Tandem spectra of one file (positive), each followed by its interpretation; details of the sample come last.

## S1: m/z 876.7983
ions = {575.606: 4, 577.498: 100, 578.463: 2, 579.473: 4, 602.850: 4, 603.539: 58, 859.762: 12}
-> Composition C55H106NO6+; not identified further. Some main peaks are unassigned, so the spectrum may be mixed. Retention 28.9 min.

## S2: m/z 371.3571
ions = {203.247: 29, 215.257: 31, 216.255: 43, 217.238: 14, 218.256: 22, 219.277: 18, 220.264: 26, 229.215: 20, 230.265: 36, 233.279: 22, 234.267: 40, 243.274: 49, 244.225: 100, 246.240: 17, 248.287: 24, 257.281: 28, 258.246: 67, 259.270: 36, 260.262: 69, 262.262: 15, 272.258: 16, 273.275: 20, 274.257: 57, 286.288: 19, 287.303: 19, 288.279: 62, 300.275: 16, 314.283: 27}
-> Tentative composition C27H45+. What was isolated is the M+2 isotope of that ion. Retention 29.0 min.

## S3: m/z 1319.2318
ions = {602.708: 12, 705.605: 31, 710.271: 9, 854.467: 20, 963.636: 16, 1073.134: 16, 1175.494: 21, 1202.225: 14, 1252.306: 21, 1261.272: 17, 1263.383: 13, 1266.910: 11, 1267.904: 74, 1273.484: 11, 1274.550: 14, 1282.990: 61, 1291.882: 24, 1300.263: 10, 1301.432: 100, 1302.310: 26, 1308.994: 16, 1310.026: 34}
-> Composition C90H160NO4+; not identified further. This ion alone may not settle the call. Some main peaks are unassigned, so the spectrum may be mixed. Retention 29.0 min.

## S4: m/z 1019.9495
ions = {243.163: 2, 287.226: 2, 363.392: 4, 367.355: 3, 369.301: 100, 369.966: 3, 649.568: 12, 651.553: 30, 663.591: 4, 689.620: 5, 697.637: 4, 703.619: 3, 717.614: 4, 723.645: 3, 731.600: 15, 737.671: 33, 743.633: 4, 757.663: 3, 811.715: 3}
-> Tentative composition C72H123O2+. A better scan would help confirm this. Some main peaks are unassigned, so the spectrum may be mixed. Retention 29.0 min.

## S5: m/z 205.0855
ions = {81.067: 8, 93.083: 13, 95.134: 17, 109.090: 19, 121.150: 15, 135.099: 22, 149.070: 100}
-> Composition C12H13O3+; not identified further. A better scan would help confirm this. Some main peaks are unassigned, so the spectrum may be mixed. Retention 29.1 min.

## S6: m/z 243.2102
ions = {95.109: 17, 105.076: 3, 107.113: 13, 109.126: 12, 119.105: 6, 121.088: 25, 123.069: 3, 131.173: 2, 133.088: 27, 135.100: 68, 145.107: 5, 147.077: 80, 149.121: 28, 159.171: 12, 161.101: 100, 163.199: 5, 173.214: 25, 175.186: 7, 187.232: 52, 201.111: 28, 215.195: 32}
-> Composition C18H27+; not identified further. A better scan would help confirm this. Some main peaks are unassigned, so the spectrum may be mixed. Retention 29.1 min.

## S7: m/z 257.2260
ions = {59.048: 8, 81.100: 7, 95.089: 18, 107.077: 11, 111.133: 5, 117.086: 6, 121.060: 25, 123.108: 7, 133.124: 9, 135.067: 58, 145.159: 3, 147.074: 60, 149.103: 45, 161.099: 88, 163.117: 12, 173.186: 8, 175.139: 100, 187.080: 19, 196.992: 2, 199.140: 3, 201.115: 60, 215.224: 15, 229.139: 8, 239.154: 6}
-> Composition C19H29+; not identified further. A better scan would help confirm this. Some main peaks are unassigned, so the spectrum may be mixed. Retention 29.2 min.

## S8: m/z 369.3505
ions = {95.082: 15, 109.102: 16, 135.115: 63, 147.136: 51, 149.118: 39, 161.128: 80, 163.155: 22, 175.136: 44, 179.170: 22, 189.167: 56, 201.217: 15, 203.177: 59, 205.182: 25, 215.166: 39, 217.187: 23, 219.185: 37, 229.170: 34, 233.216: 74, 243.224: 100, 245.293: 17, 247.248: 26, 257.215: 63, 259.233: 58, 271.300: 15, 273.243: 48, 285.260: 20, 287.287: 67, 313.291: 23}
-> Tentative composition C27H45+. A better scan would help confirm this. Some main peaks are unassigned, so the spectrum may be mixed. Retention 29.2 min.

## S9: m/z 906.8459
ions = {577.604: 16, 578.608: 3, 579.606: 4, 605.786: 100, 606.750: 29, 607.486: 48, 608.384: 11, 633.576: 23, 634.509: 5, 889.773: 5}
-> Tentative composition C57H112NO6+. Retention 29.2 min.

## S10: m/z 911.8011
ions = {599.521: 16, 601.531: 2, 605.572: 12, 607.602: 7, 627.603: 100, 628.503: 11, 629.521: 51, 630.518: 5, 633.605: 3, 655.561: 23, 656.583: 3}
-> C57H108NaO6+; most likely C57H108O6 as [M+Na]+. No structure assigned. A better scan would help confirm this. Confidence 0.81. Retention 29.2 min.
Peaks: 655.561 = C41H76NaO4+; 628.503 = C38H69NaO5+•; 627.603 = C41H80NaO2+; 607.602 = C40H79O3+

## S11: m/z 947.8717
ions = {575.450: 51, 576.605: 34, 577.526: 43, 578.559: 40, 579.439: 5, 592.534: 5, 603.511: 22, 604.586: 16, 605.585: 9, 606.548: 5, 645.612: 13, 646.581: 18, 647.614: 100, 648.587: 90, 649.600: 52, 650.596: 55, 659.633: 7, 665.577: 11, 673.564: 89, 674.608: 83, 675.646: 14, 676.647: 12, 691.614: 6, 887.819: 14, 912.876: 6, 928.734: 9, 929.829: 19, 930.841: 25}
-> Tentative composition C59H115N2O6+. A better scan would help confirm this. Retention 29.2 min.

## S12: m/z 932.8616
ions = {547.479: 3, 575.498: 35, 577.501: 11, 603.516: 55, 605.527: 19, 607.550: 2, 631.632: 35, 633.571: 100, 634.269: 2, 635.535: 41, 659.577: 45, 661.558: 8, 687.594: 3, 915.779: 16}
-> Composition C59H114NO6+; not identified further. Retention 29.3 min.

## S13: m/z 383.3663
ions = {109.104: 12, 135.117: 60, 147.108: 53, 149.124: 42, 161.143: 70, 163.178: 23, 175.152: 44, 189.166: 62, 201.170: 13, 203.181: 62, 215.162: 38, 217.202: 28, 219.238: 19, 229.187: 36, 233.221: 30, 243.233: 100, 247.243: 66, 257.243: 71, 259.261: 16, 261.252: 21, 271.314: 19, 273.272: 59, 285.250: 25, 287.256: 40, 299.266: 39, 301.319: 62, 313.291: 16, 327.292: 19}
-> Composition C28H47+; not identified further. A better scan would help confirm this. Some main peaks are unassigned, so the spectrum may be mixed. Retention 29.4 min.

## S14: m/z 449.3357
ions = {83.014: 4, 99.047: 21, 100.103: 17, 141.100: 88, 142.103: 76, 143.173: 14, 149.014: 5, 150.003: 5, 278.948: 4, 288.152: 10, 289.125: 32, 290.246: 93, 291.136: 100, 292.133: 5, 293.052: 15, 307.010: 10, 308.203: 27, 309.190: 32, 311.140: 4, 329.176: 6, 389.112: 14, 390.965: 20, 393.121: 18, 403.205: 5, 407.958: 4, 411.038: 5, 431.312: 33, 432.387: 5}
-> Tentative composition C26H45N2O4+. A better scan would help confirm this. Some main peaks are unassigned, so the spectrum may be mixed. Retention 29.4 min.

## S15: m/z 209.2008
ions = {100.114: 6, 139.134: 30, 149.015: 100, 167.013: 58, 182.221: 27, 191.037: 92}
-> Composition C13H25N2+; not identified further. A better scan would help confirm this. Some main peaks are unassigned, so the spectrum may be mixed. Retention 29.7 min.

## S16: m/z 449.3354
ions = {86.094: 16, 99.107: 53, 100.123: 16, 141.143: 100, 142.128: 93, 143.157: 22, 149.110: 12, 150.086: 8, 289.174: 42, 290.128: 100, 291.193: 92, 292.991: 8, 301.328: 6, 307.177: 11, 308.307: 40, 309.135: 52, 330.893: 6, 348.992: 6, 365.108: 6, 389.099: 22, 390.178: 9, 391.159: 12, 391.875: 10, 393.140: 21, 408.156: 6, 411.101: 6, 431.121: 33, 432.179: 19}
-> Tentative composition C26H45N2O4+. A better scan would help confirm this. Some main peaks are unassigned, so the spectrum may be mixed. Retention 30.0 min.

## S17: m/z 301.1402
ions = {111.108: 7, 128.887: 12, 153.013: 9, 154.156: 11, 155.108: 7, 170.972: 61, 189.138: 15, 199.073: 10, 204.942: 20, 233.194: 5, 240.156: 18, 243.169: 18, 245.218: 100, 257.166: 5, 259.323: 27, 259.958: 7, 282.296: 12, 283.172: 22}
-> Tentative composition C16H22NaO4+. A better scan would help confirm this. Retention 30.1 min.

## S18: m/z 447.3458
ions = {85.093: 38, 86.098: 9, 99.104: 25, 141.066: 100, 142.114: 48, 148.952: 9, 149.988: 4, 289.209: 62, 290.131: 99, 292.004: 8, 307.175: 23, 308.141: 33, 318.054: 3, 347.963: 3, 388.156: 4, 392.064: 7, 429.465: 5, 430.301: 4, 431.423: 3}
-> Tentative composition C28H47O4+. A better scan would help confirm this. Some main peaks are unassigned, so the spectrum may be mixed. Retention 30.2 min.

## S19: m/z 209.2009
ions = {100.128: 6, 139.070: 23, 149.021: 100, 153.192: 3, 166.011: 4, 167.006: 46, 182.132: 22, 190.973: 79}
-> Reads as siloxane background ion. A better scan would help confirm this. Confidence 0.80. Retention 30.6 min.

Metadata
Species: Homo sapiens
Extract: modified Folch chloroform/methanol
Material: plasma
Method: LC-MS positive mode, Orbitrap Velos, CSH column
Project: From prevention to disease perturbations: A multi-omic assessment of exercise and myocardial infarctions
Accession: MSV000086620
